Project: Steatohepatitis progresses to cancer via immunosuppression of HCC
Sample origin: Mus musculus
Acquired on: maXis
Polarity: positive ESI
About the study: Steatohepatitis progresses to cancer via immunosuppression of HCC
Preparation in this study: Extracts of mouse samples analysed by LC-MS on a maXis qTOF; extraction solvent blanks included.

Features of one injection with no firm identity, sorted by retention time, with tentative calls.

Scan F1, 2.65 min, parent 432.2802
strong (>30%): 133.0852 [C6H13O3+ (piece *CCOCCOCCO)] 415.2532 [C18H39O10+ (loss of NH3)] 432.2820 [C18H42NO10+ precursor]
medium (5-30%): 86.0978 89.0606 [C4H9O2+ (piece *CCOCCO)] 173.1271 177.1116 [C8H17O4+ (piece *CCOCCOCCOCCO)] 185.1643 215.1380 229.1537 329.6714 416.2585 430.1935 430.2413
Identity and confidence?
[M+NH4]+ of C18H38O10, probably Nonaethylene glycol, OCCOCCOCCOCCOCCOCCOCCOCCOCCO. This scan alone may not settle the call. Estimated probability 0.80.
Possible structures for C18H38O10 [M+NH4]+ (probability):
Nonaethylene glycol, OCCOCCOCCOCCOCCOCCOCCOCCOCCO 0.80
not listed 0.20

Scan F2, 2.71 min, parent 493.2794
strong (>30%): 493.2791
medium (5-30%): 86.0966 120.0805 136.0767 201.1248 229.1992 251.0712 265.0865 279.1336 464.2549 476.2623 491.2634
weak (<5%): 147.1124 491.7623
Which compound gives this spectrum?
Small ions: 147.1124 C6H15N2O2+, 120.0805 C8H10N+, 86.0966 C5H12N+. Possible markers: 120.0805 (phenylalanine immonium), 86.0966 (leucine or isoleucine immonium).

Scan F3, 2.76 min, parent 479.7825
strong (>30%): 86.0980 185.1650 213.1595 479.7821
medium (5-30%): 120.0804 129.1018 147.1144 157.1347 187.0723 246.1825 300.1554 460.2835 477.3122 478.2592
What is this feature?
Small ions: 120.0804 C8H10N+. Possible markers: 120.0804 (phenylalanine immonium).

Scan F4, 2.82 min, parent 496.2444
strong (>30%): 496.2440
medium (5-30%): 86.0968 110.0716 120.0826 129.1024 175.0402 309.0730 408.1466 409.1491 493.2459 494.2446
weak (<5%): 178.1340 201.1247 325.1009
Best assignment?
Small ions: 129.1024 C6H13N2O+, 86.0968 C5H12N+. Possible markers: 86.0968 (leucine or isoleucine immonium).

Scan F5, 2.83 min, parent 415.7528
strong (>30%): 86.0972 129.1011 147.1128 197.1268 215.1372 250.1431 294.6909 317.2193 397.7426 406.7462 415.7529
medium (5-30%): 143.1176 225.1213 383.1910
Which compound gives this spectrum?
Mass differences fit H2O to 397.7426. Small ions: 147.1128 C6H15N2O2+.

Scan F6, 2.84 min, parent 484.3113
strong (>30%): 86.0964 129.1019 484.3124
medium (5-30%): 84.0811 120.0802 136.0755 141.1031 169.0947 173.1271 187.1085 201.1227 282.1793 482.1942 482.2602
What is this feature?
Small ions: 136.0755 C8H10NO+, 120.0802 C8H10N+, 86.0964 C5H12N+, 84.0811 C5H10N+. Possible markers: 136.0755 (tyrosine immonium), 120.0802 (phenylalanine immonium), 86.0964 (leucine or isoleucine immonium).

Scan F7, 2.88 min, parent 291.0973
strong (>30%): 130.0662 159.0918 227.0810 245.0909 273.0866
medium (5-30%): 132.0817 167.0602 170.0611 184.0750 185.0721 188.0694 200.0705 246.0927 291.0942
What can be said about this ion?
Mass differences fit H2O to 273.0866, CH2O2 to 245.0909, CH2O2 + H2O to 227.0810. Small ions: 159.0918 C10H11N2+. Possible markers: 159.0918 (tryptophan immonium).

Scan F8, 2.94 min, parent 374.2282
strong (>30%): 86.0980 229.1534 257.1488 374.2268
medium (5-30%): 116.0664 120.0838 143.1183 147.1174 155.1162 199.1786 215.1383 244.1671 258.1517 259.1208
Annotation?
Ion formula probably C17H32N3O6+.

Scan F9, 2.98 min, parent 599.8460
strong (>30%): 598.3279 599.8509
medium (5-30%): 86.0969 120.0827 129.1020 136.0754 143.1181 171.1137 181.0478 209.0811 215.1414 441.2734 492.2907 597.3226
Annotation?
Small ions: 143.1181 C7H15N2O+, 129.1020 C6H13N2O+, 86.0969 C5H12N+. Possible markers: 86.0969 (leucine or isoleucine immonium).

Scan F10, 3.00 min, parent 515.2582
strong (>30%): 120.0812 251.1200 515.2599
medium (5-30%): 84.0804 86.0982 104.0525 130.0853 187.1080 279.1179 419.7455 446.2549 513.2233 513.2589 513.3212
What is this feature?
Small ions: 120.0812 C8H10N+, 84.0804 C5H10N+. Possible markers: 120.0812 (phenylalanine immonium), 84.0804 (lysine or pipecolate immonium).

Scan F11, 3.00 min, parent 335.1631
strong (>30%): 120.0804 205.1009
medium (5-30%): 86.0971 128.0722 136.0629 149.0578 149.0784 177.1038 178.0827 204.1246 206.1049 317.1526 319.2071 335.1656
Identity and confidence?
Mass differences fit H2O to 317.1526. Small ions: 120.0804 C8H10N+, 86.0971 C5H12N+. Possible markers: 120.0804 (phenylalanine immonium). Tentative formulas, best first: C14H27N2O5S+ 0.22.

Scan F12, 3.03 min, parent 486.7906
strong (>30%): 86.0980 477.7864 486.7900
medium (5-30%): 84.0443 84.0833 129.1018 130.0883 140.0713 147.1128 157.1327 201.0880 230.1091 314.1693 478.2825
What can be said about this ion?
Small ions: 147.1128 C6H15N2O2+, 84.0443 C4H6NO+.

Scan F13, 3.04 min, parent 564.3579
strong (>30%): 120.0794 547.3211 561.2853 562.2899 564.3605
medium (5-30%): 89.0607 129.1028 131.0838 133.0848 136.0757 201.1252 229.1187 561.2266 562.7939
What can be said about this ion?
Ion formula probably C24H54NO13+. This scan alone may not settle the call.

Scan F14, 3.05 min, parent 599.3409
strong (>30%): 169.0979 [C8H13N2O2+] 201.1245 371.2270 397.2079 [C18H29N4O6+] 510.2908 [C24H40N5O7+ (loss of C3H7NO2)] 599.3427 [C27H47N6O9+ precursor]
medium (5-30%): 86.0987 120.0811 [C8H10N+] 129.1000 141.1026 [C7H13N2O+] 282.1808 [C14H24N3O3+] 326.1680 596.2705 597.3136
Identity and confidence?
Ion formula probably C27H47N6O9+. This scan alone may not settle the call. Estimated probability 0.62.

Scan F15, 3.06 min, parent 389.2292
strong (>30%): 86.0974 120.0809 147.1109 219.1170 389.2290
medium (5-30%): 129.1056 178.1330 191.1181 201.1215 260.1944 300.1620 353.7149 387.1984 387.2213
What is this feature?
Ion formula probably C18H33N2O7+. The call may need more than this one scan.

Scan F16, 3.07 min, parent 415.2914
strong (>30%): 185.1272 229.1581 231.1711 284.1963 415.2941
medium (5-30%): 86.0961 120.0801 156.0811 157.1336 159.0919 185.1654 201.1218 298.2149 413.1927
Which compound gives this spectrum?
Small ions: 159.0919 C10H11N2+, 157.1336 C8H17N2O+, 156.0811 C11H10N+, 120.0801 C8H10N+, 86.0961 C5H12N+. Possible markers: 159.0919 (tryptophan immonium), 120.0801 (phenylalanine immonium), 86.0961 (leucine or isoleucine immonium).

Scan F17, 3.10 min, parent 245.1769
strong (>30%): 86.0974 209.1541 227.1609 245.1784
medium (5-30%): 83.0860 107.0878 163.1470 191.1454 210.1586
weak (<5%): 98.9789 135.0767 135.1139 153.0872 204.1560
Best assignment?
Mass differences fit 3 H2O to 191.1454. Small ions: 83.0860 C6H11+.

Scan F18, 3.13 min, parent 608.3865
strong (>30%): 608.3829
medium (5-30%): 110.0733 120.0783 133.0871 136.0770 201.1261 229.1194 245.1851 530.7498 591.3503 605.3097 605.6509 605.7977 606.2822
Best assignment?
Ion formula probably C26H58NO14+. This scan alone may not settle the call.

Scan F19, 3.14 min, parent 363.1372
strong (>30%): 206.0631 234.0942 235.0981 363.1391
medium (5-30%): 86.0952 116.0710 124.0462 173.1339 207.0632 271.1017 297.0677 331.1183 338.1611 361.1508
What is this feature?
Mass differences fit C5H7NO3 to 234.0942. Small ions: 116.0710 C5H10NO2+.

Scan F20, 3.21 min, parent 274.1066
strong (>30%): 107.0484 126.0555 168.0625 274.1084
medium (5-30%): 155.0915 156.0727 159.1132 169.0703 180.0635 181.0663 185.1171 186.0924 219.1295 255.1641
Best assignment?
C15H16NO4+; most likely C15H15NO4 as [M+H]+. No structure assigned.

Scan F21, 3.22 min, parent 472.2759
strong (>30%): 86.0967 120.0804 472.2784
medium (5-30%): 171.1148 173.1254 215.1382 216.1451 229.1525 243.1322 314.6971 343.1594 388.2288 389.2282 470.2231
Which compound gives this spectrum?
Small ions: 120.0804 C8H10N+, 86.0967 C5H12N+. Possible markers: 120.0804 (phenylalanine immonium), 86.0967 (leucine or isoleucine immonium).

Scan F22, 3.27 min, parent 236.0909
strong (>30%): 162.0550 [C9H8NO2+ (loss of C3H6O2)] 190.0493 [C10H8NO3+ (loss of C2H6O)] 236.0901 [C12H14NO4+ precursor]
medium (5-30%): 144.0744 158.0896 163.0609 164.0624 170.1336 173.0815 194.1533 201.1118 202.1179 217.1429
weak (<5%): 113.1038
Best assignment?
Ion formula probably C12H14NO4+. Estimated probability 0.57.

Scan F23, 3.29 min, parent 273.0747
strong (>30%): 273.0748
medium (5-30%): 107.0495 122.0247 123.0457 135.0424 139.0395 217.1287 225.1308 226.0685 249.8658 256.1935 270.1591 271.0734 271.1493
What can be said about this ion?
Ion formula probably C15H13O5+. This scan alone may not settle the call.

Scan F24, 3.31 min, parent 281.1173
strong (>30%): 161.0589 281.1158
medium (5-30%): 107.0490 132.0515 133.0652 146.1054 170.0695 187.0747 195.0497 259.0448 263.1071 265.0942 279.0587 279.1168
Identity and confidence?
Ion formula C18H17O3+; adduct and structure open.

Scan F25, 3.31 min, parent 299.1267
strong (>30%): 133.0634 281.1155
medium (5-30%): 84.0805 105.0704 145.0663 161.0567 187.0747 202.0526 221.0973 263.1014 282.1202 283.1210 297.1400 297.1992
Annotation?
Mass differences fit H2O to 281.1155. Small ions: 105.0704 C8H9+, 84.0805 C5H10N+. Possible markers: 84.0805 (lysine or pipecolate immonium).

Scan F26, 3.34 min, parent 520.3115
strong (>30%): 86.0976 120.0810 [C8H10N+] 143.1180 [C7H15N2O+] 171.1149 263.1365 [C12H20N2NaO3+] 270.1824 [C16H25NNaO+] 383.2696 518.2823 520.3075 [C24H43N5NaO6+ precursor]
medium (5-30%): 129.1023 [C6H13N2O+] 157.0972 [C7H13N2O2+] 199.1089 [C12H16NaO+] 199.1800 [C11H23N2O+] 518.2334
Identity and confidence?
C24H43N5NaO6+; most likely C24H43N5O6 as [M+Na]+. No structure assigned. Another ion of the same compound would help confirm this. Estimated probability 0.70.

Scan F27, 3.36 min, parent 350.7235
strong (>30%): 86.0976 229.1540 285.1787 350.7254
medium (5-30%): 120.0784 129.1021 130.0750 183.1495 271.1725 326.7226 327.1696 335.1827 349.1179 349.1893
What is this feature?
Small ions: 129.1021 C6H13N2O+.

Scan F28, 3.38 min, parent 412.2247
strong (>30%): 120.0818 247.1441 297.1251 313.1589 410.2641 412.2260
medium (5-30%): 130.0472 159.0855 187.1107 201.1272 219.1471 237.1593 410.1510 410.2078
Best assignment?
No annotation.

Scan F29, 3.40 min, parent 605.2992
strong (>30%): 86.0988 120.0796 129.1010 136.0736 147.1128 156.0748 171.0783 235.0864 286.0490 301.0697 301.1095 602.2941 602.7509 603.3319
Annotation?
Small ions: 147.1128 C6H15N2O2+.
